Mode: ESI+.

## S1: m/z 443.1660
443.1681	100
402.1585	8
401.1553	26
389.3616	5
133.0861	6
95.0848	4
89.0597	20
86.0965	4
By mass alone: 133.0861 C6H13O3+, 89.0597 C4H9O2+, 86.0965 C5H12N+. Elutes at 214 s.

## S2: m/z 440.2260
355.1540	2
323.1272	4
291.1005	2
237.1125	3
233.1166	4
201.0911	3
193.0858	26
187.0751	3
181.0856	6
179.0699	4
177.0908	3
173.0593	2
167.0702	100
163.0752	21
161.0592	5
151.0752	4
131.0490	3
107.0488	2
Tentatively 5,5'-Dimethoxysecoisolariciresinol, COc1cc(CC(CO)C(CO)Cc2cc(OC)c(O)c(OC)c2)cc(OC)c1O (C22H30O8, [M+NH4]+). Estimated probability 0.54. Elutes at 228 s.
Chance of each structure for C22H30O8 [M+NH4]+: 5,5'-Dimethoxysecoisolariciresinol, COc1cc(CC(CO)C(CO)Cc2cc(OC)c(O)c(OC)c2)cc(OC)c1O, p=54%; something else, p=46%
Peaks: 233.1166: C14H17O3+; 193.0858: C11H13O3+; 181.0856: C10H13O3+; 167.0702: C9H11O3+; 163.0752: C10H11O2+; 161.0592: C10H9O2+

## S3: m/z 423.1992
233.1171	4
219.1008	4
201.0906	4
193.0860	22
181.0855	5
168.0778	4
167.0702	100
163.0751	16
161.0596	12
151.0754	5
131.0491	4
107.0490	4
Tentatively 5,5'-Dimethoxysecoisolariciresinol, COc1cc(CC(CO)C(CO)Cc2cc(OC)c(O)c(OC)c2)cc(OC)c1O (C22H30O8, [M+H]+). Likely class: Dibenzylbutane lignans. Estimated probability 0.55. Elutes at 228 s.
Chance of each structure for C22H30O8 [M+H]+: 5,5'-Dimethoxysecoisolariciresinol, COc1cc(CC(CO)C(CO)Cc2cc(OC)c(O)c(OC)c2)cc(OC)c1O, p=55%; COc1cc(CC(O)C(O)CC(O)CCc2cc(OC)c(O)c(OC)c2)ccc1O, p=4%; something else, p=41%
Peaks: 233.1171: C14H17O3+; 193.0860: C11H13O3+; 181.0855: C10H13O3+; 167.0702: C9H11O3+; 163.0751: C10H11O2+; 161.0596: C10H9O2+; 151.0754: C9H11O2+; 131.0491: C9H7O+; 107.0490: C7H7O+

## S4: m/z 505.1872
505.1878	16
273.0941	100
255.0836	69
Ion formula probably C20H34NaO13+. Estimated probability 0.77. Elutes at 230 s.
Peaks: 505.1878: C20H34NaO13+ precursor; 273.0941: C10H18NaO7+; 255.0836: C10H16NaO6+

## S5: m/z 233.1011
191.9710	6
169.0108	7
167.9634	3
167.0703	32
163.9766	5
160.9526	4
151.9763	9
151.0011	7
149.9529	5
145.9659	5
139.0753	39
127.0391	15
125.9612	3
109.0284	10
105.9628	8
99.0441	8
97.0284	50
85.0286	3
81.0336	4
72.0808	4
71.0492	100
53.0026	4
Ion formula probably C10H17O6+. The call may need more than this one scan. Estimated probability 0.84. Elutes at 230 s.
Peaks: 167.0703: C9H11O3+ (loss of CH6O3); 139.0753: C8H11O2+ (loss of C2H6O4); 127.0391: C6H7O3+; 109.0284: C6H5O2+; 99.0441: C5H7O2+; 97.0284: C5H5O2+; 81.0336: C5H5O+; 71.0492: C4H7O+

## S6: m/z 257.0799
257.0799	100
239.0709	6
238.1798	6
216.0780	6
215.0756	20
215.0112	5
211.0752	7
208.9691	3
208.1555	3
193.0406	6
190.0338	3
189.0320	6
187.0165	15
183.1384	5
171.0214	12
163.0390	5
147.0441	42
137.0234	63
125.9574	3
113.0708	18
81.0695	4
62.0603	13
Likely formula C15H12O4 ([M+H]+, ion C15H13O4+). Estimated probability 0.86. Elutes at 260 s.
Chance of each structure for C15H12O4 [M+H]+: Liquiritigenin, O=C1CC(c2ccc(O)cc2)Oc2cc(O)ccc21, p=23%; isoliquiritigenin, O=C(C=Cc1ccc(O)cc1)c1ccc(O)cc1O, p=13%; 6-hydroxy-2-(4-hydroxyphenyl)-2,3-dihydrochromen-4-one, O=C1CC(c2ccc(O)cc2)Oc2ccc(O)cc21, p=8%; 7-hydroxy-2-(3-hydroxyphenyl)-2,3-dihydrochromen-4-one, O=C1CC(c2cccc(O)c2)Oc2cc(O)ccc21, p=4%; something else, p=52%
Peaks: 257.0799: C15H13O4+ precursor; 239.0709: C15H11O3+ (loss of H2O); 211.0752: C14H11O2+ (loss of CH2O2); 163.0390: C9H7O3+ (loss of C6H6O); 147.0441: C9H7O2+; 137.0234: C7H5O3+

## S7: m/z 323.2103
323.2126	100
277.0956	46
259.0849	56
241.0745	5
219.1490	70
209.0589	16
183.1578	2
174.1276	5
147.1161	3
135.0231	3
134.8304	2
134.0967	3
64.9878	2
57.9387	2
Likely formula C21H26N2O ([M+H]+, ion C21H27N2O+). Elutes at 260 s.

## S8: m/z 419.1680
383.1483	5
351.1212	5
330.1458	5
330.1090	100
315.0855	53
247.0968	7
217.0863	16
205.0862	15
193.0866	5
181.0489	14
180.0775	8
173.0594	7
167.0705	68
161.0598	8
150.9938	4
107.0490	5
Tentatively syringaresinol, COc1cc(C2OCC3C(c4cc(OC)c(O)c(OC)c4)OCC23)cc(OC)c1O (C22H26O8, [M+H]+). Estimated probability 0.64. Elutes at 267 s.
Chance of each structure for C22H26O8 [M+H]+: syringaresinol, COc1cc(C2OCC3C(c4cc(OC)c(O)c(OC)c4)OCC23)cc(OC)c1O, p=64%; something else, p=36%
Peaks: 383.1483: C22H23O6+ (loss of 2 H2O); 330.1090: C18H18O6+•; 315.0855: C17H15O6+; 247.0968: C14H15O4+; 217.0863: C13H13O3+; 205.0862: C12H13O3+; 193.0866: C11H13O3+; 181.0489: C9H9O4+; 173.0594: C11H9O2+; 167.0705: C9H11O3+; 161.0598: C10H9O2+; 107.0490: C7H7O+

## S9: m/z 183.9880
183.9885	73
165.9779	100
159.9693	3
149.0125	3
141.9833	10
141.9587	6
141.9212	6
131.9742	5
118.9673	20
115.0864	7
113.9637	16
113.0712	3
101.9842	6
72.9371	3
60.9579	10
Likely inorganic or metal-containing ion. Estimated probability 0.80. Elutes at 286 s.

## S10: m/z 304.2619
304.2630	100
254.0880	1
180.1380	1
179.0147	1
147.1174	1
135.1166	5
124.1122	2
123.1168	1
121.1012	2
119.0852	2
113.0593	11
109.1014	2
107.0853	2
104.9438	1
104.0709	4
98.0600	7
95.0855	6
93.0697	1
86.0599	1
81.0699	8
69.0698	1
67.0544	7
Ion formula probably C20H34NO+. Estimated probability 0.65. Elutes at 318 s.
Peaks: 304.2630: C20H34NO+ precursor; 180.1380: C11H18NO+; 147.1174: C11H15+; 135.1166: C10H15+; 124.1122: C8H14N+; 123.1168: C9H15+; 121.1012: C9H13+; 119.0852: C9H11+; 109.1014: C8H13+; 107.0853: C8H11+; 98.0600: C5H8NO+; 95.0855: C7H11+; 93.0697: C7H9+; 86.0599: C4H8NO+; 81.0699: C6H9+; 69.0698: C5H9+; 67.0544: C5H7+

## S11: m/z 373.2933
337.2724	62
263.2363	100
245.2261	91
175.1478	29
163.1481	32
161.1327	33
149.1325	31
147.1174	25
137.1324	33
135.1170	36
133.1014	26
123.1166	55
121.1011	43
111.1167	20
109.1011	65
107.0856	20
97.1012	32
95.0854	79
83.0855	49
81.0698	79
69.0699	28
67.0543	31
A weak lead: MG 18:1;O, C21H40O5, [M+H]+. Estimated probability 0.67. Elutes at 339 s.
Peaks: 263.2363: C18H31O+; 245.2261: C18H29+; 175.1478: C13H19+; 163.1481: C12H19+; 161.1327: C12H17+; 149.1325: C11H17+; 147.1174: C11H15+; 137.1324: C10H17+; 135.1170: C10H15+; 133.1014: C10H13+; 123.1166: C9H15+; 121.1011: C9H13+; 111.1167: C8H15+; 109.1011: C8H13+; 107.0856: C8H11+; 97.1012: C7H13+; 95.0854: C7H11+; 83.0855: C6H11+; 81.0698: C6H9+; 69.0699: C5H9+; 67.0543: C5H7+

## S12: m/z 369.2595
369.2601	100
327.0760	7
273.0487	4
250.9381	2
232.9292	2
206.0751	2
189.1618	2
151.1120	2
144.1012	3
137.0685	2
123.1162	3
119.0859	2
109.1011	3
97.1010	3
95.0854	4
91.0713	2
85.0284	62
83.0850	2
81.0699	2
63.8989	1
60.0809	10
Ion formula probably C19H38NaO5+. Estimated probability 0.54. Elutes at 341 s.
Peaks: 369.2601: C19H38NaO5+ precursor; 123.1162: C9H15+; 109.1011: C8H13+; 97.1010: C7H13+; 95.0854: C7H11+; 85.0284: C4H5O2+

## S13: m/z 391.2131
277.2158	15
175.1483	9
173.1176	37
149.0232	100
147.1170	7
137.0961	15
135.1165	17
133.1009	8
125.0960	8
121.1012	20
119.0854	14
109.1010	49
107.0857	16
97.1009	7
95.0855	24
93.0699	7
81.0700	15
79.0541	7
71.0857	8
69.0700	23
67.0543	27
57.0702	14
Candidate ion formulas, none certain: C21H32N2O3P+, score 0.53. The first would be C21H31N2O3P as [M+H]+. Assuming C21H32N2O3P+: peaks explained: 175.1483 C13H19+, 147.1170 C11H15+, 135.1165 C10H15+, 133.1009 C10H13+, 121.1012 C9H13+, 119.0854 C9H11+, 109.1010 C8H13+, 107.0857 C8H11+, 97.1009 C7H13+, 95.0855 C7H11+, 93.0699 C7H9+, 81.0700 C6H9+, 79.0541 C6H7+, 71.0857 C5H11+, 69.0700 C5H9+, 67.0543 C5H7+, 57.0702 C4H9+. Elutes at 354 s.

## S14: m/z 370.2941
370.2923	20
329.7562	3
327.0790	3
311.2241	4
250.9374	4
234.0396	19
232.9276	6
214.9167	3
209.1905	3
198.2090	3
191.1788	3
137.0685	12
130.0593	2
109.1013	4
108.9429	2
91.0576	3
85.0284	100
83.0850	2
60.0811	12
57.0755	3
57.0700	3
Likely formula C21H40NO4 ([M]+, ion C21H40NO4+). Estimated probability 0.84. Elutes at 355 s.
Peaks: 370.2923: C21H40NO4+ precursor; 85.0284: C4H5O2+; 60.0811: C3H10N+

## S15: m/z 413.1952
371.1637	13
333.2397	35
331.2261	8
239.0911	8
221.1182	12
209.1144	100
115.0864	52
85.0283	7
Neutral losses: SO3 to 333.2397. By mass alone: 115.0864 C5H11N2O+, 85.0283 C4H5O2+. Candidate ion formulas, none certain: C17H29N6O4S+, score 0.08. Elutes at 356 s.

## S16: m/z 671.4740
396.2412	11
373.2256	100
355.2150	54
Candidate ion formulas, none certain: C36H68N2O7P+, score 0.12. Elutes at 362 s.

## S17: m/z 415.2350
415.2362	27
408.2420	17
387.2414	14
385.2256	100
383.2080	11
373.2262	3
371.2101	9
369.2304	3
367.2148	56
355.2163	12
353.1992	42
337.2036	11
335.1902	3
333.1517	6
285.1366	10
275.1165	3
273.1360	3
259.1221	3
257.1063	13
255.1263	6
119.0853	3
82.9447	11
Neutral losses: CO to 387.2414, CH2O to 385.2256, C2H4O2 to 355.2163. Elutes at 423 s.

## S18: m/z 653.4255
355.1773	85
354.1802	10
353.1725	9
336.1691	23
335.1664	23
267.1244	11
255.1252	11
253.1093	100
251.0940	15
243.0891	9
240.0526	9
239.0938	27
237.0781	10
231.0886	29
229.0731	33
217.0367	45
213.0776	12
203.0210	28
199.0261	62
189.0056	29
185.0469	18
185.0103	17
Candidate ion formulas, none certain: C35H62N2O7P+, score 0.13. Elutes at 438 s.

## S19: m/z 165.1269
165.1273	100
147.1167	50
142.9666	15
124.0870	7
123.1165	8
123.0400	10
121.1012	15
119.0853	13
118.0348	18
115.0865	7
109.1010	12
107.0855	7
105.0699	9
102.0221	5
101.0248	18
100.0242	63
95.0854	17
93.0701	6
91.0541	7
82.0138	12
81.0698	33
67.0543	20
Ion formula probably C11H17O+. May be an in-source fragment. Estimated probability 0.73. Elutes at 439 s.
Peaks: 165.1273: C11H17O+ precursor; 147.1167: C11H15+ (loss of H2O); 123.1165: C9H15+ (loss of C2H2O); 121.1012: C9H13+ (loss of C2H4O); 119.0853: C9H11+ (loss of C2H6O); 109.1010: C8H13+ (loss of C3H4O); 107.0855: C8H11+ (loss of C3H6O); 105.0699: C8H9+ (loss of C3H8O); 95.0854: C7H11+ (loss of C4H6O); 93.0701: C7H9+ (loss of C4H8O); 91.0541: C7H7+ (loss of C4H10O); 81.0698: C6H9+ (loss of C5H8O); 67.0543: C5H7+ (loss of C6H10O)

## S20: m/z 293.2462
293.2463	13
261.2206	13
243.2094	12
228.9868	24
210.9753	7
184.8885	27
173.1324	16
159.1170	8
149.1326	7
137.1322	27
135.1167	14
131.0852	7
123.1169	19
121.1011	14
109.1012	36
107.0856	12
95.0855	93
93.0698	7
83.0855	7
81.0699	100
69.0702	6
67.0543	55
Probably FA 18:3 methyl ester, C19H32O2, as [M+H]+. Estimated probability 0.71. Elutes at 442 s.
Peaks: 293.2463: C19H33O2+ precursor; 261.2206: C18H29O+ (loss of CH4O); 159.1170: C12H15+; 149.1326: C11H17+; 137.1322: C10H17+; 135.1167: C10H15+; 131.0852: C10H11+; 123.1169: C9H15+; 121.1011: C9H13+; 109.1012: C8H13+; 107.0856: C8H11+; 95.0855: C7H11+; 93.0698: C7H9+; 83.0855: C6H11+; 81.0699: C6H9+; 69.0702: C5H9+; 67.0543: C5H7+

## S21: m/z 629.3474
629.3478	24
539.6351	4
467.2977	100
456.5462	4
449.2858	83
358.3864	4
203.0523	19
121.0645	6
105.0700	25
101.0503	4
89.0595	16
Likely formula C30H54O12 ([M+Na]+, ion C30H54NaO12+). Estimated probability 0.77. Elutes at 447 s.
Chance of each structure for C30H54O12 [M+Na]+: CCCCCCCCC=CCCCCCCCC(=O)OCC1OC(CO)(OC2OC(CO)C(O)C(O)C2O)C(O)C1O, p=13%; CCCCCCCCC=CCCCCCCCC(=O)OCC1OC(OC2(CO)OC(CO)C(O)C2O)C(O)C(O)C1O, p=9%; CCCCCCCCC=CCCCCCCCC(=O)OCC1OC(OC2OC(CO)C(O)C(O)C2O)C(O)C(O)C1O, p=6%; CCCCCCCCC=CCCCCCCCC(=O)OCC1(OC2OC(CO)C(O)C(O)C2O)OC(CO)C(O)C1O, p=6%; something else, p=66%
Peaks: 629.3478: C30H54NaO12+ precursor; 467.2977: C24H44NaO7+; 449.2858: C24H42NaO6+; 203.0523: C6H12NaO6+; 121.0645: C8H9O+; 105.0700: C8H9+; 89.0595: C4H9O2+

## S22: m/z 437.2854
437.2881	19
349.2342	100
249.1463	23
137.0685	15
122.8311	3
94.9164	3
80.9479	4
Not annotated. Elutes at 449 s.

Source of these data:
Source: Varecia variegata
Mass spectrometer: Q Exactive
Study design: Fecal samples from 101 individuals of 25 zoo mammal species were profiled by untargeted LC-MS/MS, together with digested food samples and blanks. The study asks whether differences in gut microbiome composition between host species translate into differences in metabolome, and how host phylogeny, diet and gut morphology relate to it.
Extract: 50% methanol
Method: LC-MS/MS, Q Exactive, DDA
Material: feces
Data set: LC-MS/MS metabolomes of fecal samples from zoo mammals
Tags: Feces
Accession: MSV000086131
